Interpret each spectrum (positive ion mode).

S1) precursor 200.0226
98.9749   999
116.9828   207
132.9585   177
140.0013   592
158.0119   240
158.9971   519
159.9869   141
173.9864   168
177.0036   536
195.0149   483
Reads as calcium adduct ion (CaC6H10NO4+). Estimated probability 0.96. tR 0.4 min.

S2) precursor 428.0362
136.0594   999 C4H10NO4+
178.0716   104
285.8639   131
346.9355   108
348.0659   116
349.0704   116
356.9382   100
357.3178   139
383.0850   112
428.0305   470 C10H16N5O10P2+ (precursor)
Likely Adenosine 5'-diphosphate, Nc1ncnc2c1ncn2C1OC(COP(=O)(O)OP(=O)(O)O)C(O)C1O or a close isomer (C10H15N5O10P2, [M+H]+). Class: Purine nucleotides. Estimated probability 0.89. tR 0.5 min.
Possible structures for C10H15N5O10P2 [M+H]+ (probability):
- Adenosine 5'-diphosphate, Nc1ncnc2c1ncn2C1OC(COP(=O)(O)OP(=O)(O)O)C(O)C1O (26%)
- Nc1ncnc2c1ncn2C1OC(CO)C(OP(=O)(O)OP(=O)(O)O)C1O (16%)
- Adenosine 3',5'-diphosphate, Nc1ncnc2c1ncn2C1OC(COP(=O)(O)O)C(OP(=O)(O)O)C1O (5%)
- other (53%)

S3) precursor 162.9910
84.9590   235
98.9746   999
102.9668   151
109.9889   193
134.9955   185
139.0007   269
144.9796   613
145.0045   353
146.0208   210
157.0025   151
Reads as inorganic or metal-containing ion. Estimated probability 0.80. tR 1.1 min.

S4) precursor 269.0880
95.0850   88 C7H11+
115.0375   99
119.0266   88
136.0602   999 C4H10NO4+
137.0399   375
138.0496   92
196.9712   88
227.9864   95
228.9403   107
256.9919   136
[M+H]+ of C10H12N4O5, probably Inosine, O=c1nc[nH]c2c1ncn2C1OC(CO)C(O)C1O. Class: Purine nucleosides. This scan alone may not settle the call. Estimated probability 0.85. tR 1.1 min.
Possible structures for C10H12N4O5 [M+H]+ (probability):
- Inosine, O=c1nc[nH]c2c1ncn2C1OC(CO)C(O)C1O (85%)
- other (15%)

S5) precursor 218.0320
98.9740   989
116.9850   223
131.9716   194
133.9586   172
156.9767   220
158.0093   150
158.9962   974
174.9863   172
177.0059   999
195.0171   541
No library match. Formula candidates: C7H9ClN3O3+ (52% of fragment height). tR 3.0 min.

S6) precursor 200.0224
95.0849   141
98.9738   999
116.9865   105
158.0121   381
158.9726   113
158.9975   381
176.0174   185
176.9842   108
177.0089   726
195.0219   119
Reads as calcium adduct ion (CaC6H10NO4+). This scan alone may not settle the call. Estimated probability 0.95. tR 3.6 min.

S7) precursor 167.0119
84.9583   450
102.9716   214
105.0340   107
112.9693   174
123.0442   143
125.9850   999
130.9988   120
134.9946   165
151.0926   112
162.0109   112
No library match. No confident formula. tR 3.7 min.

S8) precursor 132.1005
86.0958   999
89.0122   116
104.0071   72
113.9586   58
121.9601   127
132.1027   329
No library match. No confident formula. Precursor loses CH2O2 to 86.0958. tR 3.8 min.

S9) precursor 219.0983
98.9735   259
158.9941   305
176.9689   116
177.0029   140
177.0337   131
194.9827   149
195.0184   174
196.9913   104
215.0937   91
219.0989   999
Composition C11H16NaO3+; not identified further. This ion alone may not settle the call. Some main peaks are unassigned, so the spectrum may be mixed. tR 4.4 min.

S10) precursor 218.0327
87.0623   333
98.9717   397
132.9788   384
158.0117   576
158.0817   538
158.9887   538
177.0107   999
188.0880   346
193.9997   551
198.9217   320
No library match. No confident formula. Precursor loses C2H4O2 to 158.0117. tR 4.4 min.

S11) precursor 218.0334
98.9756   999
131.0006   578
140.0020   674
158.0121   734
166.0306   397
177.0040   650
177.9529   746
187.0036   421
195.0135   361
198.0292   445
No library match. No confident formula. Precursor loses C2H4O2 to 158.0121. tR 4.7 min.

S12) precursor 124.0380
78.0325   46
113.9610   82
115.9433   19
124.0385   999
Best ion formula, uncertain: C6H6NO2+. tR 5.1 min.

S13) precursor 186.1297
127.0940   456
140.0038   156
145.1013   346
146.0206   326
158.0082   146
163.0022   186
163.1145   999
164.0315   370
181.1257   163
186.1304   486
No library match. No confident formula. tR 5.8 min.

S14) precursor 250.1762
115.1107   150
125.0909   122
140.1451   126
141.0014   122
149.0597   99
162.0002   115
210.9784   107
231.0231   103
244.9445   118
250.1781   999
Best ion formula, uncertain: C13H25NNaO2+. This ion alone may not settle the call. tR 6.4 min.

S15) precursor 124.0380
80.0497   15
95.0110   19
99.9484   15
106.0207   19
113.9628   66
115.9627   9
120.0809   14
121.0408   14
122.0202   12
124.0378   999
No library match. No confident formula. tR 6.6 min.

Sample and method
Organism or sample type: Mus musculus
MS platform: Bruker impact HD (Q-TOF)
Study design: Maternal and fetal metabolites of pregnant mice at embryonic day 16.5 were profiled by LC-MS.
Time: embryonic day 16.5
Dataset: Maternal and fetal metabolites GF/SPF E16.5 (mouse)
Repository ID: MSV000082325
